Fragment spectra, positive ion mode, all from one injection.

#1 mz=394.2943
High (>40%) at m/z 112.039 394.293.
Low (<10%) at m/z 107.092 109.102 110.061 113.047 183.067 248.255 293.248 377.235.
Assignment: Candidate ion formulas, none certain: C23H40NO4+ (score 0.56, explains 51%). Under C23H40NO4+: fragments: 293.248 C19H33O2+, 183.067 C9H11O4+, 112.039 C5H6NO2+, 110.061 C6H8NO+, 109.102 C8H13+. Eluted at 5.1 min.

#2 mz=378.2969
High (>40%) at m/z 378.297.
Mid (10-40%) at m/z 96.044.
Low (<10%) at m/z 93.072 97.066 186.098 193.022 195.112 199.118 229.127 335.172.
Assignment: Ion formula probably C23H40NO3+. Eluted at 5.1 min.
Assigned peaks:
- 96.044 = C5H6NO+
- 97.066 = C6H9O+
- 378.297 = C23H40NO3+ precursor

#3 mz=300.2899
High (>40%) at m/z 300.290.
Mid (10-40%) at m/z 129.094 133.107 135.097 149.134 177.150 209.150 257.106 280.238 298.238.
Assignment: Ion formula probably C18H38NO2+. This scan alone may not settle the call. Eluted at 5.4 min.

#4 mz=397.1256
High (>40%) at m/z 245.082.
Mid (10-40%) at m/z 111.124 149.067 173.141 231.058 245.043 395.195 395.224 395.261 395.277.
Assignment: The ion is C20H22NaO7+. This ion alone may not settle the call. Some main peaks are unassigned, so the spectrum may be mixed. Eluted at 5.7 min.

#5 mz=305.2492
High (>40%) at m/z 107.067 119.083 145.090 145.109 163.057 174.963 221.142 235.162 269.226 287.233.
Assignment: The ion is C20H33O2+. This scan alone may not settle the call. Eluted at 7.3 min.

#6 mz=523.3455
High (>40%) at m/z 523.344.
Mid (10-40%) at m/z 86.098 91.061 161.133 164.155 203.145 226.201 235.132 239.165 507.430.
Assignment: Low-mass fragments fit 161.133 C12H17+, 86.098 C5H12N+. Often a marker: 86.098 (leucine or isoleucine immonium); isomers are possible. Eluted at 8.9 min.

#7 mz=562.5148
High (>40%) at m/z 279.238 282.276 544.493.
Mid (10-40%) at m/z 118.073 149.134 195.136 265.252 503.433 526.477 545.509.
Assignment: Low-mass fragments fit 149.134 C11H17+. Eluted at 9.0 min.

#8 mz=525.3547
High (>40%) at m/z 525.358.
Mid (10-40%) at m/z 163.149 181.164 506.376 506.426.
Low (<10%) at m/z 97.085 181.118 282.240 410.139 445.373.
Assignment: Low-mass fragments fit 163.149 C12H19+. Eluted at 9.1 min.

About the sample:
Sample origin: Homo sapiens
MS platform: maXis
Sample metadata: extract: 80% methanol; treatment: decomposition of donor body outdoors; material: skin swab; method: reverse phase C18, positive ESI, maXis II; clinical group: deceased
Dataset: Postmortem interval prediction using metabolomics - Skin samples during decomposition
